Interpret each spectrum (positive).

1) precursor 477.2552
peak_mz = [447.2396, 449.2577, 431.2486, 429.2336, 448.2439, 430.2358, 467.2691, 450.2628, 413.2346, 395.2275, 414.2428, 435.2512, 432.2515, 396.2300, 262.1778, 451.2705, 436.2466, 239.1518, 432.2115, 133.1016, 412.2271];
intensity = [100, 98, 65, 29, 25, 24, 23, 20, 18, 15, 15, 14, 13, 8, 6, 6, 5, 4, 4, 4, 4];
Neutral losses: CH2O to 447.2396, CH2O2 + H2O to 413.2346. It comes off at 361 s.

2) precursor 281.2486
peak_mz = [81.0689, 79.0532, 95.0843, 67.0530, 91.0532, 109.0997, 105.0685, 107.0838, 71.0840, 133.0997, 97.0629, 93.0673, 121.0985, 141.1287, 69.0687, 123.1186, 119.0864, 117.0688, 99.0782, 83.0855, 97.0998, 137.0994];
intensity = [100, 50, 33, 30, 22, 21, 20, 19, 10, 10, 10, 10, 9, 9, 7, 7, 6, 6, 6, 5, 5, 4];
A weak lead: FA 18:1;O, C18H34O3, [M+H-H2O]+. It comes off at 441 s.
Peak formulas, by exact mass: 67.0530: C5H7+; 69.0687: C5H9+; 71.0840: C5H11+; 79.0532: C6H7+; 81.0689: C6H9+; 83.0855: C6H11+; 91.0532: C7H7+; 95.0843: C7H11+; 97.0998: C7H13+; 105.0685: C8H9+; 107.0838: C8H11+; 109.0997: C8H13+; 117.0688: C9H9+; 133.0997: C10H13+

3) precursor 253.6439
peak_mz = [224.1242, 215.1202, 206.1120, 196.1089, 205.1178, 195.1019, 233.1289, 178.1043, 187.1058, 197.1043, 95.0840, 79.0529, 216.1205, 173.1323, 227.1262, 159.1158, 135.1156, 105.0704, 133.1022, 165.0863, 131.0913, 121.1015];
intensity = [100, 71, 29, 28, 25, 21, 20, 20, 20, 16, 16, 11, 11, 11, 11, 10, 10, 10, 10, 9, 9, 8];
Unassigned. It comes off at 338 s.

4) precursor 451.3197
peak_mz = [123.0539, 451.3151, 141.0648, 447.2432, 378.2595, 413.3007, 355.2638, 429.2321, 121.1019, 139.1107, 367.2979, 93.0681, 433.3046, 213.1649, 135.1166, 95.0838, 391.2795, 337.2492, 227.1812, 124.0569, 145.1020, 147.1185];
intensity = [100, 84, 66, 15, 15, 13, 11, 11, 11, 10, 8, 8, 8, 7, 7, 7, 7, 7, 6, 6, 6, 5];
Fragments with one fitting formula: 141.0648 C6H9N2O2+, 135.1166 C10H15+. It comes off at 329 s.

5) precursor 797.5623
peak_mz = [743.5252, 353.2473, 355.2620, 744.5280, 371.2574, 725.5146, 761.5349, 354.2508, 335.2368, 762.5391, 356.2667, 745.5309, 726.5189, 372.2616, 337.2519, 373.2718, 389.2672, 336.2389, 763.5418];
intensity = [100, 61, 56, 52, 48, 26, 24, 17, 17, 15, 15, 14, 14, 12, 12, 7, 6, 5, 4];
Best ion formula, uncertain: C48H77O9+. It comes off at 419 s.

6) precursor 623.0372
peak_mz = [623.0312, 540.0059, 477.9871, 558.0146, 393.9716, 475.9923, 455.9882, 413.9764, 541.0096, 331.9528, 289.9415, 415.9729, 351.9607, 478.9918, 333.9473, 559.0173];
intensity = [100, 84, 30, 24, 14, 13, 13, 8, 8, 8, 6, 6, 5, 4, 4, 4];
Reads as inorganic or metal-containing ion. A better scan would help confirm this. It comes off at 390 s.

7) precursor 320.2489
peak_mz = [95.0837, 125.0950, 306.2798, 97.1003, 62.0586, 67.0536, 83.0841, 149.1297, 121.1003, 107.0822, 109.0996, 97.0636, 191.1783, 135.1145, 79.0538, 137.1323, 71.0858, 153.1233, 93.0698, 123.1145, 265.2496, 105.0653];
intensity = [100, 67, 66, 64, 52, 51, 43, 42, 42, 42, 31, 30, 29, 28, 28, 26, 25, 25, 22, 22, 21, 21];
Fragments with one fitting formula: 109.0996 C8H13+, 97.1003 C7H13+, 93.0698 C7H9+, 83.0841 C6H11+, 79.0538 C6H7+, 71.0858 C5H11+, 67.0536 C5H7+, 62.0586 C2H8NO+. It comes off at 433 s.

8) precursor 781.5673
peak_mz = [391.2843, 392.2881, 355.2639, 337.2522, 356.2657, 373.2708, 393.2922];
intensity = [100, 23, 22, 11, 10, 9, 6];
The ion is C48H77O8+. A better scan would help confirm this. It comes off at 330 s.

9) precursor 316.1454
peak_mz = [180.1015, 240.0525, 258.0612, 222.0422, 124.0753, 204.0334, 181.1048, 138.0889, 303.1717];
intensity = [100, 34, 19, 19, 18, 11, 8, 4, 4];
Likely calcium adduct ion: CaC13H26NO5+. It comes off at 323 s.

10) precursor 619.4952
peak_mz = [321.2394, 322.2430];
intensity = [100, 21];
Best ion formula, uncertain: C36H68NaO6+. It comes off at 441 s.

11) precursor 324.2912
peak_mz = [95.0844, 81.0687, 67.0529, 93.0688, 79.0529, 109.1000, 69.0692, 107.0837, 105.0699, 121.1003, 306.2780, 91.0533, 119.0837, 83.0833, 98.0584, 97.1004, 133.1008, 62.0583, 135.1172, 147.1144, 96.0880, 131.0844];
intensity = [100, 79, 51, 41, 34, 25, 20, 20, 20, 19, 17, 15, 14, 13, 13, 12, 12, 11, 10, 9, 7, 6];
C20H38NO2+; most likely C20H37NO2 as [M+H]+. No structure assigned. It comes off at 433 s.
Peak formulas, by exact mass: 67.0529: C5H7+; 69.0692: C5H9+; 79.0529: C6H7+; 81.0687: C6H9+; 91.0533: C7H7+; 93.0688: C7H9+; 95.0844: C7H11+; 97.1004: C7H13+; 98.0584: C5H8NO+; 105.0699: C8H9+; 107.0837: C8H11+; 109.1000: C8H13+; 119.0837: C9H11+; 121.1003: C9H13+; 131.0844: C10H11+; 133.1008: C10H13+; 306.2780: C20H36NO+

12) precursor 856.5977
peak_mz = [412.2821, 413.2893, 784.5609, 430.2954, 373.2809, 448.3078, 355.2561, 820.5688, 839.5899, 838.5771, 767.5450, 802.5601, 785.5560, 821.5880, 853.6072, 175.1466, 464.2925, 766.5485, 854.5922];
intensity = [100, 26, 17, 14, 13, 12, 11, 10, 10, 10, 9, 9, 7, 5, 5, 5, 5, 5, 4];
Best ion formula, uncertain: C50H82NO10+. It comes off at 412 s.
Peak formulas, by exact mass: 175.1466: C13H19+; 412.2821: C26H38NO3+; 448.3078: C34H40+•; 464.2925: C33H38NO+; 802.5601: C50H76NO7+; 820.5688: C50H78NO8+; 838.5771: C50H80NO9+
Ranked candidates for C50H81NO10 [M+H]+: CC(CCC(=O)NCC(=O)OC1CCC2(C)C(C1)CC(O)C1C2CC(O)C2(C)C(C(C)CCC(=O)O)CCC12)C1CCC2C3C(O)CC4CC(O)CCC4(C)C3CC(O)C12C 0.29; CC(CCC(=O)OC1CCC2(C)C(C1)CC(O)C1C2CC(O)C2(C)C(C(C)CCC(=O)NCC(=O)O)CCC12)C1CCC2C3C(O)CC4CC(O)CCC4(C)C3CC(O)C12C 0.25; COC1C(=O)C(C)CC(C)C=CC=CC=C(C)C(O)CC(C)CCC(C)C(C)(O)CC(=O)N2CCCC2C(=O)OC(C(C)CC2CCC(O)CC2)CC(=O)C(C)C=C(C)C1O 0.05; not listed 0.41

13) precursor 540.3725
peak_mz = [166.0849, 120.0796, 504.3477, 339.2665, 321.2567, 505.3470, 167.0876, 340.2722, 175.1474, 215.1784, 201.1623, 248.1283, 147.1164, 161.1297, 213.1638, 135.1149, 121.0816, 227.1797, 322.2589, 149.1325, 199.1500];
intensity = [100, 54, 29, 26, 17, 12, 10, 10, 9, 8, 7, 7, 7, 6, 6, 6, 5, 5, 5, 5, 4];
[M+H]+ of C33H49NO5, probably Phe-DCA, CC(CCC(=O)NC(Cc1ccccc1)C(=O)O)C1CCC2C3CCC4CC(O)CCC4(C)C3CC(O)C12C. Likely class: Steroids and steroid derivatives. It comes off at 371 s.
Peak formulas, by exact mass: 120.0796: C8H10N+ phenylalanine immonium; 135.1149: C10H15+; 147.1164: C11H15+; 166.0849: C9H12NO2+ (piece *NC(Cc1ccccc1)C(=O)O); 175.1474: C13H19+; 201.1623: C15H21+; 215.1784: C16H23+; 321.2567: C24H33+; 339.2665: C24H35O+
Ranked candidates for C33H49NO5 [M+H]+: Phe-DCA, CC(CCC(=O)NC(Cc1ccccc1)C(=O)O)C1CCC2C3CCC4CC(O)CCC4(C)C3CC(O)C12C 0.72; Phenylalanine conjugated chenodeoxycholic acid, CC(CCC(=O)NC(Cc1ccccc1)C(=O)O)C1CCC2C3C(O)CC4CC(O)CCC4(C)C3CCC12C 0.04; not listed 0.24

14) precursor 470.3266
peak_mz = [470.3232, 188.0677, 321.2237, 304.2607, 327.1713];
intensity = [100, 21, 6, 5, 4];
Best ion formula, uncertain: C27H45NNaO4+. It comes off at 437 s.
Peak formulas, by exact mass: 188.0677: C9H11NNaO2+; 470.3232: C27H45NNaO4+ precursor

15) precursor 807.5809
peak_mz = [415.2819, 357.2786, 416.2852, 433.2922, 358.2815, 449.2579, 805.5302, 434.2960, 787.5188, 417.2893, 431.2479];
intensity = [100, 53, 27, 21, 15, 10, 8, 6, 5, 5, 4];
The ion is C48H80NaO8+. A better scan would help confirm this. It comes off at 356 s.
Peak formulas, by exact mass: 415.2819: C26H39O4+; 433.2922: C26H41O5+

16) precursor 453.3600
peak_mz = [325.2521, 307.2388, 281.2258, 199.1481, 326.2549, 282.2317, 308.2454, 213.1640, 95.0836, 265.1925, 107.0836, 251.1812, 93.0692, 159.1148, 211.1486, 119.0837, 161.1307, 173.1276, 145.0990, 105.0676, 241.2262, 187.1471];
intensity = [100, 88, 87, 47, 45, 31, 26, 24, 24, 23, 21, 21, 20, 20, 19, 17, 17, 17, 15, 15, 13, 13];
Fragments with one fitting formula: 161.1307 C12H17+, 93.0692 C7H9+. It comes off at 324 s.

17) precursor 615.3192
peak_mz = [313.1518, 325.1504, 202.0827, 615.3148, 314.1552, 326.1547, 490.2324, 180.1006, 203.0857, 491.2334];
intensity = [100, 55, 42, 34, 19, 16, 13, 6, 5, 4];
[M+Na]+ of C33H44N4O6; best candidate, uncertain: Urobilinogen, CCC1=C(C)C(Cc2[nH]c(Cc3[nH]c(CC4NC(=O)C(C)=C4CC)c(C)c3CCC(=O)O)c(CCC(=O)O)c2C)NC1=O. Likely class: Tetrapyrroles and derivatives. It comes off at 322 s.
Peak formulas, by exact mass: 180.1006: C10H14NO2+; 202.0827: C10H13NNaO2+; 615.3148: C33H44N4NaO6+ precursor
Ranked candidates for C33H44N4O6 [M+Na]+: Urobilinogen, CCC1=C(C)C(Cc2[nH]c(Cc3[nH]c(CC4NC(=O)C(C)=C4CC)c(C)c3CCC(=O)O)c(CCC(=O)O)c2C)NC1=O 0.55; CCC1=C(C)C(Cc2[nH]c(Cc3[nH]c(CC4NC(=O)C(CC)=C4C)c(C)c3CCC(=O)O)c(CCC(=O)O)c2C)NC1=O 0.16; not listed 0.29

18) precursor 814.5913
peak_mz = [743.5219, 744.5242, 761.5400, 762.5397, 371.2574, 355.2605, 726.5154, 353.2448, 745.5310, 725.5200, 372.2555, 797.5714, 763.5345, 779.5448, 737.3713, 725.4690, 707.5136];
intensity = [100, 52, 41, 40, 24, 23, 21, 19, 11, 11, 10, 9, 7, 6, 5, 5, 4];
Best ion formula, uncertain: C48H80NO9+. Another ion of the same compound would help confirm this. It comes off at 418 s.
Peak formulas, by exact mass: 353.2448: C24H33O2+; 355.2605: C24H35O2+; 725.5200: C44H71NO7+•; 726.5154: C48H70O5+•; 743.5219: C48H71O6+; 744.5242: C48H72O6+•; 761.5400: C44H75NO9+•; 762.5397: C48H74O7+•; 779.5448: C48H75O8+

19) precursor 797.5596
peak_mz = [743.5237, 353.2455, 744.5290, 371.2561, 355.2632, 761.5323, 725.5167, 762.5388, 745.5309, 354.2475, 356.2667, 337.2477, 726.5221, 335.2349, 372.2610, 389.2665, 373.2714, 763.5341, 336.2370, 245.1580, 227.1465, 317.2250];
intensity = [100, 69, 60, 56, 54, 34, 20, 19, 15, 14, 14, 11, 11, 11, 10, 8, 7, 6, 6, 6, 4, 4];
Best ion formula, uncertain: C48H77O9+. It comes off at 417 s.
Peak formulas, by exact mass: 317.2250: C24H29+; 335.2349: C24H31O+; 353.2455: C24H33O2+; 371.2561: C24H35O3+; 373.2714: C24H37O3+; 389.2665: C24H37O4+; 743.5237: C48H71O6+; 744.5290: C48H72O6+•; 761.5323: C48H73O7+; 762.5388: C48H74O7+•
Ranked candidates for C48H76O9 [M+H]+: CC(CCC(=O)OC1CCC2(C)C(C1)CC(O)C1C2CC(O)C2(C)C(C(C)CCC(=O)O)CCC12)C1CCC2C3C(=O)CC4CC(O)CCC4(C)C3CC(O)C12C (in silico) 0.19; not listed 0.81

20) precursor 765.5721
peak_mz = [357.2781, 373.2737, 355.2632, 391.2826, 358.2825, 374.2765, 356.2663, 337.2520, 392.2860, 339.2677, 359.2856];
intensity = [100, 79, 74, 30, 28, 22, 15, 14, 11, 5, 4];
Best ion formula, uncertain: C48H77O7+. It comes off at 337 s.

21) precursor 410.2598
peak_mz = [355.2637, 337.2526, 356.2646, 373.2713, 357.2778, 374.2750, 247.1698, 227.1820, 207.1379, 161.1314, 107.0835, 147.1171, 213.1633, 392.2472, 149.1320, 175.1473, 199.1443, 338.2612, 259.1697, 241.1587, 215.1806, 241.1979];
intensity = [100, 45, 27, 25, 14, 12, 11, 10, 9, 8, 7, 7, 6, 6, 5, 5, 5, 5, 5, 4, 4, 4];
Fragments with one fitting formula: 161.1314 C12H17+, 149.1320 C11H17+. It comes off at 338 s.

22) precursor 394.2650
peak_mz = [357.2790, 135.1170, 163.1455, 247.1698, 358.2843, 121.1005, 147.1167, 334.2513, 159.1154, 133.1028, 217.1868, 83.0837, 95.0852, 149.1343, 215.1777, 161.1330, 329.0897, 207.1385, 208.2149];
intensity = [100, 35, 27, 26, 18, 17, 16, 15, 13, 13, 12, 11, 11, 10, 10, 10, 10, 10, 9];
Best ion formula, uncertain: C19H40NO5S+. It comes off at 359 s.

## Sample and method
Organism: Homo sapiens
Mass spectrometer: maXis
Preparation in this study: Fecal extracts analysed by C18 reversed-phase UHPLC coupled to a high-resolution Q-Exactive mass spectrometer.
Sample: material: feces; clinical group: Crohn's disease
Data set: IBD Severity Part 2 Human Samples
